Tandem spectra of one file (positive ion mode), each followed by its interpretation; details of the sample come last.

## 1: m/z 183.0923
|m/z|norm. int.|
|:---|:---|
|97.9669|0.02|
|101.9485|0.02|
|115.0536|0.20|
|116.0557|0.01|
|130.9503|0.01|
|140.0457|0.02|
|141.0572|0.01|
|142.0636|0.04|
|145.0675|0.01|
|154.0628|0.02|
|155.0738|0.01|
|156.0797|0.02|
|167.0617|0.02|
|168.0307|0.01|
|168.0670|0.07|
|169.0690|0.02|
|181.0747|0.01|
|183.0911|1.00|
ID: Likely Harman, Cc1nccc2c1[nH]c1ccccc12 (C12H10N2, [M+H]+). (p = 0.88). tR 203 s.
Peak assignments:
m/z 183.0911 C12H11N2+ precursor
m/z 167.0617 C11H7N2+ (loss of CH4)
m/z 156.0797 C11H10N+ (loss of HCN)
m/z 142.0636 C10H8N+ (loss of C2H3N)
m/z 115.0536 C9H7+ (loss of C3H4N2)
Candidates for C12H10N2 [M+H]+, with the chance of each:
Harman, Cc1nccc2c1[nH]c1ccccc12 (0.88)
not listed (0.12)

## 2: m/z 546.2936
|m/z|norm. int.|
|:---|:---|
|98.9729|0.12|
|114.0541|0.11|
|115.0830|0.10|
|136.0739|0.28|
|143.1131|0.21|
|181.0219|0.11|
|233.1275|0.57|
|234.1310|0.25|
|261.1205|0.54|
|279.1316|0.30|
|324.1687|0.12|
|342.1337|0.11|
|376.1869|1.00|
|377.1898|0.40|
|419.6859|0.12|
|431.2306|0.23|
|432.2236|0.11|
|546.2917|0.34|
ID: C27H40N5O7+; most likely C27H39N5O7 as [M+H]+. No structure assigned. A better scan would help confirm this. (p = 0.93). tR 207 s.
Peak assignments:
m/z 546.2917 C27H40N5O7+ precursor
m/z 342.1337 C19H20NO5+
m/z 233.1275 C13H17N2O2+
m/z 114.0541 C5H8NO2+

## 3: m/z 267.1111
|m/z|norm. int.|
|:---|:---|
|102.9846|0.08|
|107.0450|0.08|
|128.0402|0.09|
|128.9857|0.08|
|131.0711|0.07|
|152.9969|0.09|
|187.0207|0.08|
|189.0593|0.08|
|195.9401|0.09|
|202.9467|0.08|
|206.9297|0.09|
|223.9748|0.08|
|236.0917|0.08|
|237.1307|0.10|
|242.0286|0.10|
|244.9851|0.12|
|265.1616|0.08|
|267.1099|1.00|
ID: Ion formula probably C14H16N2NaO2+. This ion alone may not settle the call. tR 215 s.

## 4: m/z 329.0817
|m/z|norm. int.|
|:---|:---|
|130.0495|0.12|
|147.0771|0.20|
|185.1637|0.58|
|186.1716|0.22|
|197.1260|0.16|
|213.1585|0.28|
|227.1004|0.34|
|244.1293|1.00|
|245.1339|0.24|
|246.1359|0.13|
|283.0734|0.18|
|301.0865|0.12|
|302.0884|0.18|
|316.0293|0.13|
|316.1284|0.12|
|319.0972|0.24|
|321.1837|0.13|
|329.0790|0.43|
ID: Precursor loses CO to 301.0865, CH2O2 to 283.0734. tR 215 s.

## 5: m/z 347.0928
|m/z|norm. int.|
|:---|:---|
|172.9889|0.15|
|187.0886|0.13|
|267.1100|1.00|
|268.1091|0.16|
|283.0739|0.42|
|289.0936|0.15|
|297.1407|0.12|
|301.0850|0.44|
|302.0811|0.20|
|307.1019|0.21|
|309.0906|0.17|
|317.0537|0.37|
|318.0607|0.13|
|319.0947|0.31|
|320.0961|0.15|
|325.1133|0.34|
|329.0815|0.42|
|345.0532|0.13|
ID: Ion formula probably C21H15O5+. A better scan would help confirm this. Much of the strong signal is not assigned to this ion. tR 226 s.

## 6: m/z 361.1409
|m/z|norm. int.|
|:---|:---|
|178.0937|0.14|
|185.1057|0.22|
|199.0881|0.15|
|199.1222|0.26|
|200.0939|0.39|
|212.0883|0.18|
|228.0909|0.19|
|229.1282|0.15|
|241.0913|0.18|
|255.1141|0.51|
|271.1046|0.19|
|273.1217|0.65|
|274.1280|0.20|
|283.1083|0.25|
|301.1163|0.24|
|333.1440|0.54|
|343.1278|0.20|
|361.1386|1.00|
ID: Ion formula probably C18H21N2O6+. (p = 0.76). tR 228 s.
Peak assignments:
m/z 361.1386 C18H21N2O6+ precursor
m/z 343.1278 C18H19N2O5+ (loss of H2O)
m/z 333.1440 C17H21N2O5+ (loss of CO)
m/z 301.1163 C16H17N2O4+ (loss of C2H4O2)
m/z 283.1083 C16H15N2O3+ (loss of C2H6O3)
m/z 273.1217 C15H17N2O3+ (loss of C3H4O3)
m/z 255.1141 C15H15N2O2+ (loss of C3H6O4)
m/z 199.1222 C13H15N2+ (loss of C5H6O6)
m/z 199.0881 C12H11N2O+ (loss of C6H10O5)
m/z 185.1057 C12H13N2+ (loss of C6H8O6)

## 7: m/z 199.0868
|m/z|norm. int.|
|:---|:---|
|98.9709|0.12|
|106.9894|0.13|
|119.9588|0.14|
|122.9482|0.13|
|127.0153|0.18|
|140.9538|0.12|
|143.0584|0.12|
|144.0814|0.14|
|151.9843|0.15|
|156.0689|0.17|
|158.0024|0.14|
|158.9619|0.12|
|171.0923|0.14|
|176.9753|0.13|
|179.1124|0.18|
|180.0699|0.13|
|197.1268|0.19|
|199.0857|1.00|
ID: Ion formula probably C12H11N2O+. May be an in-source fragment. Much of the strong signal is not assigned to this ion. tR 230 s.

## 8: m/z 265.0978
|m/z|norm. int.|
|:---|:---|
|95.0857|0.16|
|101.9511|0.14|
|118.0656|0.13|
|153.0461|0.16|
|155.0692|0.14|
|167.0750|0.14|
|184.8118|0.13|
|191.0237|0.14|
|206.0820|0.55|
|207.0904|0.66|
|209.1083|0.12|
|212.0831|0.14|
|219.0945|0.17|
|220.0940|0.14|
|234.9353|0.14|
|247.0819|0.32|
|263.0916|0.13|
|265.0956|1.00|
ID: Ion formula probably C16H13N2O2+. tR 252 s.

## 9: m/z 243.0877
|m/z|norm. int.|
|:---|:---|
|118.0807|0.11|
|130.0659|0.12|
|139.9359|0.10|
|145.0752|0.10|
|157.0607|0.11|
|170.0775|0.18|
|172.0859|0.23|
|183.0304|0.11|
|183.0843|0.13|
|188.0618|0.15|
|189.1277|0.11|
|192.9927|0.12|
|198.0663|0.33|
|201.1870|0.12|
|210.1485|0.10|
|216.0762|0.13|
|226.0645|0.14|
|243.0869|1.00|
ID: Ion formula C12H11N4O2+; adduct and structure open. A better scan would help confirm this. tR 258 s.

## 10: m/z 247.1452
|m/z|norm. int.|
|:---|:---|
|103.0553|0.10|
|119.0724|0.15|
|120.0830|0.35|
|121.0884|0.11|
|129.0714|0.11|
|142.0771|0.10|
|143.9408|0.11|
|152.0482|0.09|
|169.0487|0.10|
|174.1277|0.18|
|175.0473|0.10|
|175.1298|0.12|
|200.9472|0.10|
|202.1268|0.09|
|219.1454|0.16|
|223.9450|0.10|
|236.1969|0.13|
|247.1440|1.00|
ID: Ion formula probably C14H19N2O2+. A better scan would help confirm this. tR 261 s.

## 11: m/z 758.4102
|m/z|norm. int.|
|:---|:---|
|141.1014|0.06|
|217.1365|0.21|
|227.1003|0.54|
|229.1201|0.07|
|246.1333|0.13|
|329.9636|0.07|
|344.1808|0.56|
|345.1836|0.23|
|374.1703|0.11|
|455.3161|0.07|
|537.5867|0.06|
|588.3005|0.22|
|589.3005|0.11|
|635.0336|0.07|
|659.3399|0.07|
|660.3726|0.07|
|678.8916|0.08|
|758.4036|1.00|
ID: C37H56N7O10+; most likely C37H55N7O10 as [M+H]+. No structure assigned. A better scan would help confirm this. (p = 0.80). tR 272 s.
Peak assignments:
m/z 758.4036 C37H56N7O10+ precursor
m/z 659.3399 C32H47N6O9+ (loss of C5H9NO)
m/z 141.1014 C7H13N2O+
Candidates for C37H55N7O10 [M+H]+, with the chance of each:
CC(NC(=O)C(N)C(C)C)C(=O)N1CCCC1C(=O)NC(Cc1ccccc1)C(=O)N1CCCC1C(=O)NC(CCC(=O)O)C(=O)NC(C(=O)O)C(C)C (in silico) (0.16)
not listed (0.84)

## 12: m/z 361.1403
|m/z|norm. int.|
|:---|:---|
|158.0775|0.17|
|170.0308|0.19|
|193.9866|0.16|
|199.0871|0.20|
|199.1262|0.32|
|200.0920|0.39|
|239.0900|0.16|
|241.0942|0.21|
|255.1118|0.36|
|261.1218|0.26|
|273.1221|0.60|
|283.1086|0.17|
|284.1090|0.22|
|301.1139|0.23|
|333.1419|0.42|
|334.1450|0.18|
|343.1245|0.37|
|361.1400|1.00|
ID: Ion formula probably C18H21N2O6+. (p = 0.81). tR 276 s.
Peak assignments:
m/z 361.1400 C18H21N2O6+ precursor
m/z 343.1245 C18H19N2O5+ (loss of H2O)
m/z 333.1419 C17H21N2O5+ (loss of CO)
m/z 284.1090 C13H18NO6+ (loss of C5H3N)
m/z 283.1086 C16H15N2O3+ (loss of C2H6O3)
m/z 273.1221 C15H17N2O3+ (loss of C3H4O3)
m/z 261.1218 C14H17N2O3+ (loss of C4H4O3)
m/z 255.1118 C15H15N2O2+ (loss of C3H6O4)
m/z 239.0900 C12H15O5+ (loss of C6H6N2O)
m/z 200.0920 C9H14NO4+ (loss of C9H7NO2)
m/z 199.0871 C12H11N2O+ (loss of C6H10O5)

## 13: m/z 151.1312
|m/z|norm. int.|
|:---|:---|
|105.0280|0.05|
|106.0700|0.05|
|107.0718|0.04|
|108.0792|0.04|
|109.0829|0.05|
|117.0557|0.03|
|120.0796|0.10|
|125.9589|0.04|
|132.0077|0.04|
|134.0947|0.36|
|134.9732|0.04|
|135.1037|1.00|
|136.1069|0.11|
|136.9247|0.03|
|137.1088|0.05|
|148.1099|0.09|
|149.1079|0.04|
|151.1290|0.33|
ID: Ion formula probably C10H16N+. The selected precursor is its M+1 isotope peak. (p = 0.58). tR 280 s.

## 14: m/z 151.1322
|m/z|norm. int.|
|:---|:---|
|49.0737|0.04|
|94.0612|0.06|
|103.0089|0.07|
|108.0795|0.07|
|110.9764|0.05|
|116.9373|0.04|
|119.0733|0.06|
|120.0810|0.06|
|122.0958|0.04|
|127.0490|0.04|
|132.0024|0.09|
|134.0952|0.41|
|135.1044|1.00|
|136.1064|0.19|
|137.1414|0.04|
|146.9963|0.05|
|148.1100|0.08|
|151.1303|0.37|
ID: Ion formula probably C10H16N+. The selected precursor is its M+1 isotope peak. (p = 0.62). tR 312 s.

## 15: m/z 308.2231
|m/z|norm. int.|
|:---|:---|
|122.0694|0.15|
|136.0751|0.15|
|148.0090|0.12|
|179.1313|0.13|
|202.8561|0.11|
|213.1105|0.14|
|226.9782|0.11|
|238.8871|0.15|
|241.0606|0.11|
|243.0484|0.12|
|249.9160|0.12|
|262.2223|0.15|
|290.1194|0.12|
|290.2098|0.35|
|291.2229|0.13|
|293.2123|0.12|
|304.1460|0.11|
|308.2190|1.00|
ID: Ion formula probably C18H30NO3+. tR 328 s.

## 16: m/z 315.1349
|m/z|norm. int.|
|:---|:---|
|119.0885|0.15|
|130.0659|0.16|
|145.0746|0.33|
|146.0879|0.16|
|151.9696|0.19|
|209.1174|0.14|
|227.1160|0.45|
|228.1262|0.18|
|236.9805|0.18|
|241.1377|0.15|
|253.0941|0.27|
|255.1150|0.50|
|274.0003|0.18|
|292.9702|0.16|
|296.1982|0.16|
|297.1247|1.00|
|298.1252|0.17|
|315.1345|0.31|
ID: Ion formula probably C17H19N2O4+. (p = 0.84). tR 336 s.
Peak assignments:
m/z 315.1345 C17H19N2O4+ precursor
m/z 297.1247 C17H17N2O3+ (loss of H2O)
m/z 255.1150 C15H15N2O2+ (loss of C2H4O2)
m/z 253.0941 C15H13N2O2+ (loss of C2H6O2)
m/z 227.1160 C14H15N2O+ (loss of C3H4O3)
m/z 145.0746 C9H9N2+ (loss of C8H10O4)
m/z 130.0659 C9H8N+ (loss of C8H11NO4)

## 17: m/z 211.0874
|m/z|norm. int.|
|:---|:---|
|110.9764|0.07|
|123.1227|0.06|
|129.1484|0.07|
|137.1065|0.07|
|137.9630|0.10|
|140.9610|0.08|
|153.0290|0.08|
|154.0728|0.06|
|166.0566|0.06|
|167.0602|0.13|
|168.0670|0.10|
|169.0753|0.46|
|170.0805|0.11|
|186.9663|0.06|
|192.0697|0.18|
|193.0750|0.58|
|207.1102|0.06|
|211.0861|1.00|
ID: C13H11N2O+; most likely C13H10N2O as [M+H]+. No structure assigned. (p = 0.86). tR 373 s.
Peak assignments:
m/z 211.0861 C13H11N2O+ precursor
m/z 193.0750 C13H9N2+ (loss of H2O)
m/z 169.0753 C11H9N2+ (loss of C2H2O)
m/z 167.0602 C11H7N2+ (loss of C2H4O)
Candidates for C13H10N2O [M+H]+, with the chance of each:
1-acetyl beta carboline, CC(=O)c1nccc2c1[nH]c1ccccc12 (0.34)
1-Vhb-carboline, C=Cc1nccc2c1[nH]c1c(O)cccc12 (0.05)
not listed (0.61)

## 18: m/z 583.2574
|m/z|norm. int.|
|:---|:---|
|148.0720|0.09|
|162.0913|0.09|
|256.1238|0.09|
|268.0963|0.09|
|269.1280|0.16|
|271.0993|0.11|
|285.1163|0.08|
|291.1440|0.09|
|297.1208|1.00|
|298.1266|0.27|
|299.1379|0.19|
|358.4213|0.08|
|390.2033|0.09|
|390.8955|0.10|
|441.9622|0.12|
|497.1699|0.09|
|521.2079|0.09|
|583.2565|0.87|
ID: Ion formula probably C33H35N4O6+. (p = 0.74). tR 422 s.
Peak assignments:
m/z 583.2565 C33H35N4O6+ precursor
m/z 521.2079 C32H29N2O5+ (loss of CH6N2O)
m/z 497.1699 C29H25N2O6+ (loss of C4H10N2)
m/z 299.1379 C17H19N2O3+
m/z 291.1440 C14H19N4O3+
m/z 285.1163 C11H17N4O5+
m/z 271.0993 C17H11N4+
m/z 269.1280 C16H17N2O2+
m/z 268.0963 C16H14NO3+
m/z 162.0913 C10H12NO+
m/z 148.0720 C4H10N3O3+

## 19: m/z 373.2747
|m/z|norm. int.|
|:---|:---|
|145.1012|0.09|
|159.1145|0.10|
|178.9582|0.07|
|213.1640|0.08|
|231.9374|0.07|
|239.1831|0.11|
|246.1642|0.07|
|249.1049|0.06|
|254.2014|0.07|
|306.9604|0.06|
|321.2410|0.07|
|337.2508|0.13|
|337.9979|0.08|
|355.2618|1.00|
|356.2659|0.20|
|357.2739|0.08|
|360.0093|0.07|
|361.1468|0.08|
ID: C24H37O3+; most likely C24H36O3 as [M+H]+. No structure assigned. (p = 0.80). tR 425 s.
Peak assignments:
m/z 355.2618 C24H35O2+ (loss of H2O)
m/z 337.2508 C24H33O+ (loss of 2 H2O)
m/z 321.2410 C20H33O3+ (loss of C4H4)
m/z 213.1640 C16H21+ (loss of C8H16O3)
m/z 145.1012 C11H13+

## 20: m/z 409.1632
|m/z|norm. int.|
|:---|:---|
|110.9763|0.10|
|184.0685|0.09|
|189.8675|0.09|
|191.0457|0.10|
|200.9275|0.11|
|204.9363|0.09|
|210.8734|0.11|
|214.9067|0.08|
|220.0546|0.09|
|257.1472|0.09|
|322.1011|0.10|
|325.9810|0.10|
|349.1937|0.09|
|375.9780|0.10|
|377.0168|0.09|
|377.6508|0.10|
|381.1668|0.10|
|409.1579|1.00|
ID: Ion formula probably C22H26NaO6+. This ion alone may not settle the call. tR 432 s.

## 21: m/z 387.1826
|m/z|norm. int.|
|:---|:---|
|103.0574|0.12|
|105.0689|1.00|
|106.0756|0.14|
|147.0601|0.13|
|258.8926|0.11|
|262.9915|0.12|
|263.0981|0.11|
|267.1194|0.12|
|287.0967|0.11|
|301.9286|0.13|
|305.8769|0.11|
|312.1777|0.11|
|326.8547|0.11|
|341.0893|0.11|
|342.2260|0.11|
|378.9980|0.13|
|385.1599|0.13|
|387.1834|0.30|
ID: Ion formula probably C22H27O6+. Much of the strong signal is not assigned to this ion. tR 434 s.

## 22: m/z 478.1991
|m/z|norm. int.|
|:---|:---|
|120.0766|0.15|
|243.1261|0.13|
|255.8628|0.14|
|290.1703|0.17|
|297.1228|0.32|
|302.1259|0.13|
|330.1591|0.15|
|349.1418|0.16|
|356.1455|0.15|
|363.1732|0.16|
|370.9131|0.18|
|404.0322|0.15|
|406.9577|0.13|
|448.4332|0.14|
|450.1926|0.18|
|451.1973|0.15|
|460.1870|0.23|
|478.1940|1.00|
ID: Ion formula probably C26H28N3O6+. A better scan would help confirm this. (p = 0.76). tR 438 s.
Peak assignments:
m/z 478.1940 C26H28N3O6+ precursor
m/z 460.1870 C26H26N3O5+ (loss of H2O)
m/z 356.1455 C20H22NO5+ (loss of C6H6N2O)
m/z 330.1591 C21H20N3O+ (loss of C5H8O5)
m/z 302.1259 C19H16N3O+ (loss of C7H12O5)
m/z 297.1228 C17H17N2O3+ (loss of C9H11NO3)
m/z 120.0766 C3H10N3O2+

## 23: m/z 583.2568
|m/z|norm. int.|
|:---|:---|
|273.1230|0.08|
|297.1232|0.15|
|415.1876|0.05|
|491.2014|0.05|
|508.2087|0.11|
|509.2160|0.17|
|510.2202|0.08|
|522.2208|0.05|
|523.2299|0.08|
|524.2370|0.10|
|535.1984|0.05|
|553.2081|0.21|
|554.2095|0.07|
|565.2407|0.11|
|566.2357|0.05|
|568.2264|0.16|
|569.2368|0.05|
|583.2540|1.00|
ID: Ion formula probably C33H35N4O6+. (p = 0.69). tR 478 s.
Peak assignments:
m/z 583.2540 C33H35N4O6+ precursor
m/z 569.2368 C32H33N4O6+ (loss of CH2)
m/z 565.2407 C33H33N4O5+ (loss of H2O)
m/z 553.2081 C31H29N4O6+ (loss of C2H6)
m/z 535.1984 C31H27N4O5+ (loss of C2H8O)
m/z 523.2299 C31H31N4O4+ (loss of C2H4O2)
m/z 509.2160 C30H29N4O4+ (loss of C3H6O2)
m/z 508.2087 C32H30NO5+ (loss of CH5N3O)
m/z 491.2014 C30H27N4O3+ (loss of C3H8O3)
m/z 273.1230 C15H17N2O3+
Candidates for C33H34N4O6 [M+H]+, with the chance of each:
C=C=c1c(C)c(O)[nH]c1=C=c1[nH]c(=Cc2[nH]c(C=c3[nH]c(O)c(C)c3=C=C)c(C)c2CCC(=O)O)c(CCC(=O)O)c1C (0.05)
C=C=c1c(C)c(O)[nH]c1=C=c1[nH]c(=Cc2[nH]c(C=c3[nH]c(O)c(C)c3=C=C)c(CCC(=O)O)c2C)c(C)c1CCC(=O)O (0.05)
C=Cc1c(C=C2NC(=O)C(CCC(=O)O)=C2C)[nH]c(C=c2[nH]c(=CC3=NC(=O)C(CCC(=O)O)=C3C)c(C)c2C=C)c1C (0.05)
not listed (0.85)

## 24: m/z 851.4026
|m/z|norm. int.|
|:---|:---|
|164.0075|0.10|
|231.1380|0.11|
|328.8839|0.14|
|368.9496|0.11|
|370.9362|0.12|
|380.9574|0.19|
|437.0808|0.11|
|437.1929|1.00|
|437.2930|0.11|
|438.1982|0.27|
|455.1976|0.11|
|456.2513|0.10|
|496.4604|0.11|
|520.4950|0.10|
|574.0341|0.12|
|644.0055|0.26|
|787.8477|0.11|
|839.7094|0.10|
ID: Ion formula probably C48H60NaO12+. A better scan would help confirm this. tR 482 s.

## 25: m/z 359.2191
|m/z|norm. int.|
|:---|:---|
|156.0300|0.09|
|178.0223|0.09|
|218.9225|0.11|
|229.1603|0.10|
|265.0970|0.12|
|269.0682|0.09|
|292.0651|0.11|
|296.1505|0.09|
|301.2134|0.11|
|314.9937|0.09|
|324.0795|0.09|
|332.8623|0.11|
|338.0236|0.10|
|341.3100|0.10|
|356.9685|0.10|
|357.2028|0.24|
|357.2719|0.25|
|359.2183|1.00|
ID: Ion formula probably C20H32NaO4+. A better scan would help confirm this. tR 492 s.

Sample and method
Sample origin: Streptococcus sp. C150
MS platform: maXis
Material: biofilm extract
Data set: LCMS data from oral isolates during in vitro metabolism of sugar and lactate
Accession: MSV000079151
